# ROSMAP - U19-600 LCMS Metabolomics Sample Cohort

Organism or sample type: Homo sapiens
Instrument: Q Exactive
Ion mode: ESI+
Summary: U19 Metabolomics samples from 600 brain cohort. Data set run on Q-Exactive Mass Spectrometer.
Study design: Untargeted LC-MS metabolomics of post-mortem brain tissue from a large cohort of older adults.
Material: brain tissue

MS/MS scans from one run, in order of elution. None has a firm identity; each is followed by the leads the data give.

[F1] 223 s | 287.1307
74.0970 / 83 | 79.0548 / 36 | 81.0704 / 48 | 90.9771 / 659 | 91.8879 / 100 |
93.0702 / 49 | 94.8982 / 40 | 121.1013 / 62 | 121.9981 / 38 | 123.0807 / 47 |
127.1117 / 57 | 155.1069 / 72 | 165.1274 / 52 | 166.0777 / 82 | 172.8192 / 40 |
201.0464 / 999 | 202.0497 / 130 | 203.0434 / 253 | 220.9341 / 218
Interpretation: Best structure, with high confidence: 1-[(4-Chlorophenyl)phenylmethyl]piperazine, Clc1ccc(C(c2ccccc2)N2CCNCC2)cc1 (C17H19ClN2, [M+H]+). Some main peaks are unassigned, so the spectrum may be mixed.

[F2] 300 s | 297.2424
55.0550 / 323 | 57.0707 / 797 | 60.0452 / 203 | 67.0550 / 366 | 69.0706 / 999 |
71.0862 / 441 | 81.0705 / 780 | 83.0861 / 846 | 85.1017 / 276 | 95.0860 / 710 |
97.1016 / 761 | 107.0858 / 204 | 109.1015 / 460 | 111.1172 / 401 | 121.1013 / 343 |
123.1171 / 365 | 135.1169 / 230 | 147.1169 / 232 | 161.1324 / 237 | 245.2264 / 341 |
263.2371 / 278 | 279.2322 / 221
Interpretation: A weak lead: MG 15:1, C18H34O4, [M+H-H2O]+.
Fragment ions: 279.2322 = C18H31O2+ (loss of H2O) | 161.1324 = C12H17+ | 147.1169 = C11H15+ | 135.1169 = C10H15+ | 123.1171 = C9H15+ | 121.1013 = C9H13+ | 111.1172 = C8H15+ | 109.1015 = C8H13+ | 107.0858 = C8H11+ | 97.1016 = C7H13+ | 95.0860 = C7H11+ | 85.1017 = C6H13+ | 83.0861 = C6H11+ | 81.0705 = C6H9+ | 71.0862 = C5H11+ | 69.0706 = C5H9+ | 67.0550 = C5H7+ | 57.0707 = C4H9+ | 55.0550 = C4H7+

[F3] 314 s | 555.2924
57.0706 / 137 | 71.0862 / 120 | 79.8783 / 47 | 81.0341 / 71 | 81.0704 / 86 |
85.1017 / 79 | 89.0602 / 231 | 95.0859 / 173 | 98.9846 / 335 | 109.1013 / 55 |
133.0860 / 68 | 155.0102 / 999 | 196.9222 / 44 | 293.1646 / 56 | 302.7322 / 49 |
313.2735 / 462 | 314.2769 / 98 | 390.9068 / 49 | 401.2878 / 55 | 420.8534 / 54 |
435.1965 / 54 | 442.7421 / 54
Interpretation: A weak lead: LPI 16:0, C25H49O12P, [M+H-H2O]+.
Fragment ions: 313.2735 = C19H37O3+ | 155.0102 = C3H8O5P+ | 133.0860 = C6H13O3+ | 109.1013 = C8H13+ | 98.9846 = H4O4P+ | 95.0859 = C7H11+ | 89.0602 = C4H9O2+ | 85.1017 = C6H13+ | 81.0704 = C6H9+ | 81.0341 = C5H5O+ | 71.0862 = C5H11+ | 57.0706 = C4H9+

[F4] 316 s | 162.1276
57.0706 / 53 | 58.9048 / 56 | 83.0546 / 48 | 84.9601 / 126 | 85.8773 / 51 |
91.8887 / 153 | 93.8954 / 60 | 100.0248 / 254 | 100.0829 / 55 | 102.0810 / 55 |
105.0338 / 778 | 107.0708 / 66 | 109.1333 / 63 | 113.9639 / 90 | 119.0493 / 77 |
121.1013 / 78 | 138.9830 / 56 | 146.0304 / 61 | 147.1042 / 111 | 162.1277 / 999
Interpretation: Low-mass fragments fit 121.1013 C9H13+.

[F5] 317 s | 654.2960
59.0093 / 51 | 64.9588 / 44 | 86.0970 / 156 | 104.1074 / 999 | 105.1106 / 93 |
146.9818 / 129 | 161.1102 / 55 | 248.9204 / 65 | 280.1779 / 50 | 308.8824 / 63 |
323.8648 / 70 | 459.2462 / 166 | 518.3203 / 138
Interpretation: Low-mass fragments fit 104.1074 C5H14NO+, 86.0970 C5H12N+. Commonly read as 104.1074 (choline), 86.0970 (leucine or isoleucine immonium), though other structures fit.

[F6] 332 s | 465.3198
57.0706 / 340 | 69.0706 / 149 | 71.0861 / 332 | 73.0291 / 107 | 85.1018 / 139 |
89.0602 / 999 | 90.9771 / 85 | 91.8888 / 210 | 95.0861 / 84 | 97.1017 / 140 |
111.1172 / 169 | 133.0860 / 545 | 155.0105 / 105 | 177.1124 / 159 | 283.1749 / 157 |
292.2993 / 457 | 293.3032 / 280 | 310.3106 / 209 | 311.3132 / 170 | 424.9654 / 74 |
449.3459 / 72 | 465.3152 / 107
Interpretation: Low-mass fragments fit 133.0860 C6H13O3+, 111.1172 C8H15+, 97.1017 C7H13+, 95.0861 C7H11+, 89.0602 C4H9O2+, 71.0861 C5H11+. Commonly read as 133.0860 (polyethylene glycol unit), 89.0602 (polyethylene glycol unit), though other structures fit.

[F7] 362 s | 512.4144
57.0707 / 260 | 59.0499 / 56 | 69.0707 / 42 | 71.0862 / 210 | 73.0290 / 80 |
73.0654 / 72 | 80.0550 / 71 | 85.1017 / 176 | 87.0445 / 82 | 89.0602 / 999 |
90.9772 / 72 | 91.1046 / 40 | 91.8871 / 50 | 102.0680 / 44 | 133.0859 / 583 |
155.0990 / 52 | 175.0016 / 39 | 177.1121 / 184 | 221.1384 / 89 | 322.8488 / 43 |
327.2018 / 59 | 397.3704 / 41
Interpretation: [M+NH4]+ of C26H54O8; a weak lead is Dodecylheptaglycol, CCCCCCCCCCCCOCCOCCOCCOCCOCCOCCOCCO or something close to it.
Fragment ions: 327.2018 = C14H31O8+ | 221.1384 = C10H21O5+ | 177.1121 = C8H17O4+ | 133.0859 = C6H13O3+ | 89.0602 = C4H9O2+ | 87.0445 = C4H7O2+ | 85.1017 = C6H13+ | 73.0654 = C4H9O+ | 73.0290 = C3H5O2+ | 71.0862 = C5H11+ | 69.0707 = C5H9+ | 59.0499 = C3H7O+ | 57.0707 = C4H9+
Possible structures for C26H54O8 [M+NH4]+ (probability): Dodecylheptaglycol, CCCCCCCCCCCCOCCOCCOCCOCCOCCOCCOCCO, p=0.51 | other, p=0.49

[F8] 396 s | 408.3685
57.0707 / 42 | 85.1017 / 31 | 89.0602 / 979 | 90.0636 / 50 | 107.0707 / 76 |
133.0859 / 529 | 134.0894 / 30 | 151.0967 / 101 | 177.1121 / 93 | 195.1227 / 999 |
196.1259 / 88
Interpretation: [M+NH4]+ of C22H46O5; a weak lead is 2-[2-[2-(2-tetradecoxyethoxy)ethoxy]ethoxy]ethanol, CCCCCCCCCCCCCCOCCOCCOCCOCCO or something close to it. Likely class: Organooxygen compounds.
Fragment ions: 195.1227 = C8H19O5+ | 151.0967 = C6H15O4+ | 107.0707 = C4H11O3+ | 57.0707 = C4H9+
Possible structures for C22H46O5 [M+NH4]+ (probability): 2-[2-[2-(2-tetradecoxyethoxy)ethoxy]ethoxy]ethanol, CCCCCCCCCCCCCCOCCOCCOCCOCCO, p=0.64 | other, p=0.36

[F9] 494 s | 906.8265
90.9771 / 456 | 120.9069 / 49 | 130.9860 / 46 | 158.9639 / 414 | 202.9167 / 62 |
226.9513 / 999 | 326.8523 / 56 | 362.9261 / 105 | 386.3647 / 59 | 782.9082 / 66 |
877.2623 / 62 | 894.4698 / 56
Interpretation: Likely salt cluster ion: C13H9O22F6Na12+. A better scan would help confirm this.

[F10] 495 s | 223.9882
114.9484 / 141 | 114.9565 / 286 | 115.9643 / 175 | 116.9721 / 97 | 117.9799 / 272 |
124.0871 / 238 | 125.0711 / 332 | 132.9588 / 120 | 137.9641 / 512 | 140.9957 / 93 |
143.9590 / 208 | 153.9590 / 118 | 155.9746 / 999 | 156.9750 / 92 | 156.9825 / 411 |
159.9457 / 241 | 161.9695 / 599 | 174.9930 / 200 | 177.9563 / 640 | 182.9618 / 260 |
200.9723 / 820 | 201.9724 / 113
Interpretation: Reads as inorganic or metal-containing ion.

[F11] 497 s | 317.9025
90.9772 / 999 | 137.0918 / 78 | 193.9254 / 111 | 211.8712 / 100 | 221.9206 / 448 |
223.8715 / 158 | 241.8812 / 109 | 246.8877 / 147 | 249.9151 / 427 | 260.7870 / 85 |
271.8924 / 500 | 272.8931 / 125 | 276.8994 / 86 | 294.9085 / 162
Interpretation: Reads as inorganic or metal-containing ion.
